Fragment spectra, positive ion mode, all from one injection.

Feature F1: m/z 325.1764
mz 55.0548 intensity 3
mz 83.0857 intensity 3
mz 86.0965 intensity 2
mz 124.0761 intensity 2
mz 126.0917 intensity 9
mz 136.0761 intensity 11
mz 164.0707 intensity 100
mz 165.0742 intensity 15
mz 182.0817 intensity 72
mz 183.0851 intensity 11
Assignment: Best ion formula, uncertain: C16H25N2O5+. This spectrum alone may not be enough to confirm it. Confidence 0.72. It comes off at 160 s.

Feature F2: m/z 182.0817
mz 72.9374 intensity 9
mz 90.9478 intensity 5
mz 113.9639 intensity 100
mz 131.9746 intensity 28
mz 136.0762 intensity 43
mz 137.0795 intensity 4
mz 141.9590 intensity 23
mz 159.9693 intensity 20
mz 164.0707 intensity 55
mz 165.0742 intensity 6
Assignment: Precursor loses H2O to 164.0707, CH2O2 to 136.0762. Peaks explained: 164.0707 C9H10NO2+, 136.0762 C8H10NO+. Best ion formula, uncertain: C9H12NO3+. Some main peaks are unassigned, so the spectrum may be mixed. It comes off at 161 s.

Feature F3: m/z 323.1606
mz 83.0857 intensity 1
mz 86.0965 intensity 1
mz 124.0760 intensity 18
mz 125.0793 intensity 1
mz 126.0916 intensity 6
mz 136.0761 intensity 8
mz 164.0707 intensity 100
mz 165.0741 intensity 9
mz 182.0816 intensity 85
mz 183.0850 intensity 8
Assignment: Main product ions: 182.0816 C9H12NO3+, 164.0707 C9H10NO2+. Best ion formula, uncertain: C16H23N2O5+. Confidence 0.51. It comes off at 162 s.

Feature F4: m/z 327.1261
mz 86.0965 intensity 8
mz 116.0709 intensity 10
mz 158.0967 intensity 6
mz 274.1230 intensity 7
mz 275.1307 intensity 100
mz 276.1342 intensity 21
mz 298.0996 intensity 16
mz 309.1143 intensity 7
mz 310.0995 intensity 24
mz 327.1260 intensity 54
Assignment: Precursor loses NH3 to 310.0995. Ion formula C19H20ClN2O+; adduct and structure open. It comes off at 166 s.

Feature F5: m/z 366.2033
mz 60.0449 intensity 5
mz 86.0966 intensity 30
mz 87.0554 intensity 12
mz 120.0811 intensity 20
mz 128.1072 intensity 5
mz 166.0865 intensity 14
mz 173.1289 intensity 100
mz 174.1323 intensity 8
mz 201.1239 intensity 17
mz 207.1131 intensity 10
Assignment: Fragment formulas: 201.1239 C9H17N2O3+, 173.1289 C8H17N2O2+, 166.0865 C9H12NO2+, 120.0811 C8H10N+, 87.0554 C3H7N2O+, 86.0966 C5H12N+. [M+H]+ of C18H27N3O5; a weak lead is Ser-Leu-Phe, CC(C)CC(NC(=O)C(N)CO)C(=O)NC(Cc1ccccc1)C(=O)O or something close to it. Class: Polypeptides. Confidence 0.53. It comes off at 167 s.
Structure candidates for C18H27N3O5 [M+H]+, most likely first: Ser-Leu-Phe, CC(C)CC(NC(=O)C(N)CO)C(=O)NC(Cc1ccccc1)C(=O)O: 0.26 | Ser-Ile-Phe, CCC(C)C(NC(=O)C(N)CO)C(=O)NC(Cc1ccccc1)C(=O)O: 0.07 | none of these: 0.67

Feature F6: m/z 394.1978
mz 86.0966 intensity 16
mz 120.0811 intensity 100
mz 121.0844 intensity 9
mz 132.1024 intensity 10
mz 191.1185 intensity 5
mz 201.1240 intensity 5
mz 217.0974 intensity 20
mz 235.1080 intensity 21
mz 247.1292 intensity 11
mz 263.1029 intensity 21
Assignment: Fragment formulas: 263.1029 C13H15N2O4+, 235.1080 C12H15N2O3+, 120.0811 C8H10N+. Likely formula C19H27N3O6 ([M+H]+, ion C19H28N3O6+). Class: Polypeptides. Confidence 0.99. It comes off at 169 s.
Structure candidates for C19H27N3O6 [M+H]+, most likely first: Phe-Asp-Ile, CCC(C)C(NC(=O)C(CC(=O)O)NC(=O)C(N)Cc1ccccc1)C(=O)O: 0.19 | Phe-Asp-Leu, CC(C)CC(NC(=O)C(CC(=O)O)NC(=O)C(N)Cc1ccccc1)C(=O)O: 0.13 | none of these: 0.68

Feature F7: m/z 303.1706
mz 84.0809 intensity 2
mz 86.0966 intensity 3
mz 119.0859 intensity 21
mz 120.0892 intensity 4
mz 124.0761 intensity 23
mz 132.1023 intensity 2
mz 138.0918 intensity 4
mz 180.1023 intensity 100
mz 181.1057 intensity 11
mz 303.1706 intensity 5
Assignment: Main product ions: 180.1023 C10H14NO2+, 124.0761 C7H10NO+, 119.0859 C9H11+. Best ion formula, uncertain: C17H23N2O3+. Confidence 0.53. It comes off at 173 s.

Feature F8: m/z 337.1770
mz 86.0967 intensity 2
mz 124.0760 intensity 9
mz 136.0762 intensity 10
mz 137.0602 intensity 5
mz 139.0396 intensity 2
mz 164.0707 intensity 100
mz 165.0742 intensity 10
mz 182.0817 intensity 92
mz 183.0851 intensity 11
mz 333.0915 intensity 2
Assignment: Likely formula C17H24N2O5 ([M+H]+, ion C17H25N2O5+). A better scan would help confirm this. Confidence 0.71. It comes off at 175 s.

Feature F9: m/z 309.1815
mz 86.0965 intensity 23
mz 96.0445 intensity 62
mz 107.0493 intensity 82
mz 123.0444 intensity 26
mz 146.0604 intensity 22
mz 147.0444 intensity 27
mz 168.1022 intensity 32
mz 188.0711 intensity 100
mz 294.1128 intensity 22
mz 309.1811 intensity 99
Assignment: Likely formula C16H24N2O4 ([M+H]+, ion C16H25N2O4+). Class: Carboxylic acids and derivatives. A better scan would help confirm this. Confidence 0.73. It comes off at 176 s.

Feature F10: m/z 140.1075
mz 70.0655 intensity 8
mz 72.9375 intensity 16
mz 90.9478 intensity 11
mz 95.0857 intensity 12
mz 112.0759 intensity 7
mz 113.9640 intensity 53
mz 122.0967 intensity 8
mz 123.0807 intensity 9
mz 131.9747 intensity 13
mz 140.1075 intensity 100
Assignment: Precursor loses NH3 to 123.0807, H2O to 122.0967, C2H4 to 112.0759, CH3NO to 95.0857. Fragments: 123.0807 C8H11O+, 95.0857 C7H11+. Best ion formula, uncertain: C8H14NO+. It comes off at 178 s.

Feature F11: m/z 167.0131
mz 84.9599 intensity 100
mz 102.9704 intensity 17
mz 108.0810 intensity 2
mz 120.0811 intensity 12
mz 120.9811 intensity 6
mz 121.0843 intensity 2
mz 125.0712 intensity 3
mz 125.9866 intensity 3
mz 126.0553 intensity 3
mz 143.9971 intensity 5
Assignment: Likely calcium adduct ion: CaC5H7N2O2+. Confidence 0.86. It comes off at 180 s.

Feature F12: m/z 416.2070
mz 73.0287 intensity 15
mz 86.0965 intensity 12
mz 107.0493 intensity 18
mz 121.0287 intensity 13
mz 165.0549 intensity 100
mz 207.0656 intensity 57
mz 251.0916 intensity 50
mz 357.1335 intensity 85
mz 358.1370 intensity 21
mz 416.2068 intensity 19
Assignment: Precursor loses C3H9N to 357.1335. Assigned ions: 357.1335 C20H21O6+, 165.0549 C9H9O3+. Best ion formula, uncertain: C23H30NO6+. Confidence 0.55. It comes off at 181 s.

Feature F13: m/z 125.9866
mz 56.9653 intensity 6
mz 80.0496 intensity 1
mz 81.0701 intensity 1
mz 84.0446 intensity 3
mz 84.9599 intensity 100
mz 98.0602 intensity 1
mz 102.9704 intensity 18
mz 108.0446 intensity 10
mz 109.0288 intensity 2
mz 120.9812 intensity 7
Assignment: Likely calcium adduct ion: CaC3H4NO2+. Confidence 0.65. It comes off at 184 s.

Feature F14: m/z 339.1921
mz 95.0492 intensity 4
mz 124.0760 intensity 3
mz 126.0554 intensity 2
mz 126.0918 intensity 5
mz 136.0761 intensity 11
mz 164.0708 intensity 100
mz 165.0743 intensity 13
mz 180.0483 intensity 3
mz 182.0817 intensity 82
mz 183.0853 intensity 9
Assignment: Small ions: 136.0761 C8H10NO+, 126.0918 C7H12NO+. Formula candidates: C17H27N2O5+ 0.34. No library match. It comes off at 185 s.

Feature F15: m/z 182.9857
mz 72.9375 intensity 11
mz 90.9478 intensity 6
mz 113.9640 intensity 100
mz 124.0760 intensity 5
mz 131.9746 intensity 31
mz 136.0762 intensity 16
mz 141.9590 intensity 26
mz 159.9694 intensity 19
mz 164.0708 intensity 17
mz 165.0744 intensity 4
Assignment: Likely inorganic or metal-containing ion. Confidence 0.80. It comes off at 185 s.

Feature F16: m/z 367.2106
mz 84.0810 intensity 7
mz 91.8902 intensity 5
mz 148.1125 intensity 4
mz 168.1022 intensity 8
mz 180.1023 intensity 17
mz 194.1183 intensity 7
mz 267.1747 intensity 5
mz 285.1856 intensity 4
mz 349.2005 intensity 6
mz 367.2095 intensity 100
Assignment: Precursor loses H2O to 349.2005. Small ions: 148.1125 C10H14N+, 84.0810 C5H10N+. Possible markers: 84.0810 (lysine or pipecolate immonium). No confident formula. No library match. It comes off at 190 s.

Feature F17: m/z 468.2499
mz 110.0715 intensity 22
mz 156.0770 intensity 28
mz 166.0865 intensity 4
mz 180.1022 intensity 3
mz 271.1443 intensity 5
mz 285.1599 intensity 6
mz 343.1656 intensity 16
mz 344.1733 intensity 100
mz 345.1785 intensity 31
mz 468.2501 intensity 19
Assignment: Peaks explained: 343.1656 C19H23N2O4+, 285.1599 C17H21N2O2+, 271.1443 C16H19N2O2+, 156.0770 C6H10N3O2+, 110.0715 C5H8N3+. Best ion formula, uncertain: C26H34N3O5+. Confidence 0.78. It comes off at 192 s.

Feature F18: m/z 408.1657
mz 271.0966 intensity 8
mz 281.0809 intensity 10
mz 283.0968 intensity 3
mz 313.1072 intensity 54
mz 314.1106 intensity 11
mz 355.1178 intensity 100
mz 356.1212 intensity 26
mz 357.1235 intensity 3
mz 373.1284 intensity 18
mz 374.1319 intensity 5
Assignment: Precursor loses H2O + NH3 to 373.1284. Main product ions: 373.1284 C20H21O7+, 355.1178 C20H19O6+, 313.1072 C18H17O5+. [M+NH4]+ of C20H22O8; best candidate, uncertain: COc1cc(CCC(=O)O)cc(-c2cc(CCC(=O)O)cc(OC)c2O)c1O. Class: Phenylpropanoic acids. Confidence 0.64. It comes off at 195 s.
Structure candidates for C20H22O8 [M+NH4]+, most likely first: COc1cc(CCC(=O)O)cc(-c2cc(CCC(=O)O)cc(OC)c2O)c1O: 0.64 | none of these: 0.36

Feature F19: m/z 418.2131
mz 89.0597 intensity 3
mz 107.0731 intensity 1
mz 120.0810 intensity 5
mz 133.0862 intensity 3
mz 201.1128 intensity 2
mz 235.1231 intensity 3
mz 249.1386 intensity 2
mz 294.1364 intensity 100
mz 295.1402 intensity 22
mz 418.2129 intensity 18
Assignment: Small ions: 120.0810 C8H10N+. Formula candidates: C25H28N3O3+ 0.78. Top candidate: [M+H]+ of C25H27N3O3. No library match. It comes off at 197 s.

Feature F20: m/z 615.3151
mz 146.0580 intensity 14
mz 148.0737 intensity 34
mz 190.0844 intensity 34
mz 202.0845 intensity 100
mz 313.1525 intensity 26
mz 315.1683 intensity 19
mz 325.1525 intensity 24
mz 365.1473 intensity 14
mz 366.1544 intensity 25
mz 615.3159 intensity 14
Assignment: [M+Na]+ of C33H44N4O6; best candidate, uncertain: Urobilinogen, CCC1=C(C)C(Cc2[nH]c(Cc3[nH]c(CC4NC(=O)C(C)=C4CC)c(C)c3CCC(=O)O)c(CCC(=O)O)c2C)NC1=O. Class: Tetrapyrroles and derivatives. Confidence 0.64. It comes off at 201 s.
Structure candidates for C33H44N4O6 [M+Na]+, most likely first: Urobilinogen, CCC1=C(C)C(Cc2[nH]c(Cc3[nH]c(CC4NC(=O)C(C)=C4CC)c(C)c3CCC(=O)O)c(CCC(=O)O)c2C)NC1=O: 0.64 | CCC1=C(C)C(Cc2[nH]c(Cc3[nH]c(CC4NC(=O)C(CC)=C4C)c(C)c3CCC(=O)O)c(CCC(=O)O)c2C)NC1=O: 0.04 | none of these: 0.32

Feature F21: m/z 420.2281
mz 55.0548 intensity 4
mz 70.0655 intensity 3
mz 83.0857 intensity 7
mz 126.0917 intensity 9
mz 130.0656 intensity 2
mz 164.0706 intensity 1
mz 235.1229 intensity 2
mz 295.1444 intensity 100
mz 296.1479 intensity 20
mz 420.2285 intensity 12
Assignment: Main product ions: 295.1444 C18H19N2O2+, 126.0917 C7H12NO+, 83.0857 C6H11+. Likely formula C25H29N3O3 ([M+H]+, ion C25H30N3O3+). Confidence 0.70. It comes off at 201 s.

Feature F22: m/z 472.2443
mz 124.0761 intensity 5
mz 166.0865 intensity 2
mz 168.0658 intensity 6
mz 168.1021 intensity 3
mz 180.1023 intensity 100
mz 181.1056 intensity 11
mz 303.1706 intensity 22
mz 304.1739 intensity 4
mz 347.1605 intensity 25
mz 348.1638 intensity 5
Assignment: Small ions: 168.0658 C8H10NO3+, 124.0761 C7H10NO+. Formula candidates: C25H34N3O6+ 0.36. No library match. It comes off at 202 s.

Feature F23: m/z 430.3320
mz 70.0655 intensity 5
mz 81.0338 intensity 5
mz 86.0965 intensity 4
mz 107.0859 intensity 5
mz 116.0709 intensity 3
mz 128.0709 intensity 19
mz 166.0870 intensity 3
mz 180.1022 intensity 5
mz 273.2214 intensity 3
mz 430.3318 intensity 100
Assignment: Fragment formulas: 180.1022 C10H14NO2+, 128.0709 C6H10NO2+. Likely formula C27H43NO3 ([M+H]+, ion C27H44NO3+). Confidence 0.82. It comes off at 204 s.

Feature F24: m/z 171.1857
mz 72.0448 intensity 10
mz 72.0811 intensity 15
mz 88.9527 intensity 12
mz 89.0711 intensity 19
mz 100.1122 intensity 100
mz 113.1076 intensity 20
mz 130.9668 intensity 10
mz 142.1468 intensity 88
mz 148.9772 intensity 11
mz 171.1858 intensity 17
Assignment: Likely formula C10H22N2 ([M+H]+, ion C10H23N2+). Confidence 0.87. It comes off at 207 s.
Structure candidates for C10H22N2 [M+H]+, most likely first: N,N,N',N'-tetraethylethene-1,2-diamine, CCN(C=CN(CC)CC)CC: 0.17 | none of these: 0.83

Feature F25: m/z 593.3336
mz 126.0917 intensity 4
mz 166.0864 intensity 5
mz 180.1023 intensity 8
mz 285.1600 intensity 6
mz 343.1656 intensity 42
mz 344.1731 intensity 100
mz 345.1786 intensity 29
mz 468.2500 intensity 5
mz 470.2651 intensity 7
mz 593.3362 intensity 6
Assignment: Assigned ions: 470.2651 C26H36N3O5+, 468.2500 C26H34N3O5+, 343.1656 C19H23N2O4+, 285.1600 C17H21N2O2+, 180.1023 C10H14NO2+, 166.0864 C9H12NO2+. Likely formula C33H44N4O6 ([M+H]+, ion C33H45N4O6+). Class: Tetrapyrroles and derivatives. Confidence 0.72. It comes off at 210 s.
Structure candidates for C33H44N4O6 [M+H]+, most likely first: CCC1=C(C)C(Cc2[nH]c(C=C3N=C(CC4NC(=O)C(C)C4CC)C(C)=C3CCC(=O)O)c(CCC(=O)O)c2C)NC1=O (in silico): 0.16 | none of these: 0.84

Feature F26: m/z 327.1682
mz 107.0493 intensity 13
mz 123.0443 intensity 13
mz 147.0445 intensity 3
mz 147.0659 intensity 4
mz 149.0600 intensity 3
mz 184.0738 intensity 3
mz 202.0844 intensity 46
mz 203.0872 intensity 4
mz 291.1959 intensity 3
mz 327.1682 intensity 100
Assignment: Likely formula C17H24N2O3 ([M+Na]+, ion C17H24N2NaO3+). A better scan would help confirm this. Confidence 0.74. It comes off at 211 s.

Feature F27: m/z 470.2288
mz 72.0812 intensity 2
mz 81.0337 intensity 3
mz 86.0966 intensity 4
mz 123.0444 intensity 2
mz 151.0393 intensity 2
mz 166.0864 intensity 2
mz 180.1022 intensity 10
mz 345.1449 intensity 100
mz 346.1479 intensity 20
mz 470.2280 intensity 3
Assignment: Best ion formula, uncertain: C25H32N3O6+. Another ion of the same compound would help confirm this. Confidence 0.67. It comes off at 211 s.

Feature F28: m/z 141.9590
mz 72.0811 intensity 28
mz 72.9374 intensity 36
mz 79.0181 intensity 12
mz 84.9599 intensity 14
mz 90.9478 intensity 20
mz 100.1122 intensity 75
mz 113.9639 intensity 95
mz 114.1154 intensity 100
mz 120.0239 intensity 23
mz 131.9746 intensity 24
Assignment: Precursor loses CO to 113.9639. No confident formula. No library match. It comes off at 213 s.

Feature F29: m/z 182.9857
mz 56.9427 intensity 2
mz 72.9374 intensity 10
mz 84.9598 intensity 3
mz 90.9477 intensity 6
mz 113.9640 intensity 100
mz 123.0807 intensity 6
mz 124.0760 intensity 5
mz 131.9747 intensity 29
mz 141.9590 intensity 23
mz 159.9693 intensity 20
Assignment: Likely inorganic or metal-containing ion. Confidence 0.80. It comes off at 214 s.

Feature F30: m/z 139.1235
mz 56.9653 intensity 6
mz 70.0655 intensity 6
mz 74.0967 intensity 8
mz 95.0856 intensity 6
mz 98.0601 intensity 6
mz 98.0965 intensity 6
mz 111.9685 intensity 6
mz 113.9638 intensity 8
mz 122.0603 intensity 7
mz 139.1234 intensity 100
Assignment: Best ion formula, uncertain: C8H15N2+. This spectrum alone may not be enough to confirm it. It comes off at 215 s.

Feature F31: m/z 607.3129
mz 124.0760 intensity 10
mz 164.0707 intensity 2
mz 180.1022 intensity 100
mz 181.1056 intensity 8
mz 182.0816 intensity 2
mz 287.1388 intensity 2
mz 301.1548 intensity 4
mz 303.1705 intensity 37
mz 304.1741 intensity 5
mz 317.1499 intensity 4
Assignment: Fragment formulas: 303.1705 C17H23N2O3+, 180.1022 C10H14NO2+, 124.0760 C7H10NO+. Best ion formula, uncertain: C33H43N4O7+. Class: Tetrapyrroles and derivatives. Confidence 0.82. It comes off at 216 s.

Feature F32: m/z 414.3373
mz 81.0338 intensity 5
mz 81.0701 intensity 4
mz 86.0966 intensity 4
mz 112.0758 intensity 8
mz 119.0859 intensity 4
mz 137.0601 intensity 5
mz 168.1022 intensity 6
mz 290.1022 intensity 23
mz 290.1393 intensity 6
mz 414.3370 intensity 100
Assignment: Fragments: 168.1022 C9H14NO2+, 112.0758 C6H10NO+. Best ion formula, uncertain: C27H44NO2+. Confidence 0.66. It comes off at 217 s.
Structure candidates for C27H43NO2 [M+H]+, most likely first: Rubijervine, CC1CCC2C(C)C3C(CC4C5CC=C6CC(O)CCC6(C)C5CC(O)C43C)N2C1: 0.34 | none of these: 0.66

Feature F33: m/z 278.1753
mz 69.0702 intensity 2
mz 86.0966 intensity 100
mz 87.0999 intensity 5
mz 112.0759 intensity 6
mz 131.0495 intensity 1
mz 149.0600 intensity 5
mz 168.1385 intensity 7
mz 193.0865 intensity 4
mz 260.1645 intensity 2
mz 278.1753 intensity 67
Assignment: Likely O=C(CCCCc1ccc(O)c(O)c1)N1CCCCC1 (C16H23NO3, [M+H]+). Class: Piperidines. Confidence 0.80. It comes off at 218 s.
Structure candidates for C16H23NO3 [M+H]+, most likely first: O=C(CCCCc1ccc(O)c(O)c1)N1CCCCC1: 0.80 | none of these: 0.20

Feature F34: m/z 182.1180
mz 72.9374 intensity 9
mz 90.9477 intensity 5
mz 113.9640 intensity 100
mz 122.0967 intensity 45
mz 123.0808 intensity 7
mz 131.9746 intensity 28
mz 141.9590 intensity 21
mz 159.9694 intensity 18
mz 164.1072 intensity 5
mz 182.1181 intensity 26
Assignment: Precursor loses C2H4O2 to 122.0967. Ion formula C10H16NO2+; adduct and structure open. A better scan would help confirm this. Some main peaks are unassigned, so the spectrum may be mixed. It comes off at 218 s.

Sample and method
Species: Homo sapiens
MS platform: Q Exactive
Preparation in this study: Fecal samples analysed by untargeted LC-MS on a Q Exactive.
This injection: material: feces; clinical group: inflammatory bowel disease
Project: IBD Stool Samples Metabolomics
MassIVE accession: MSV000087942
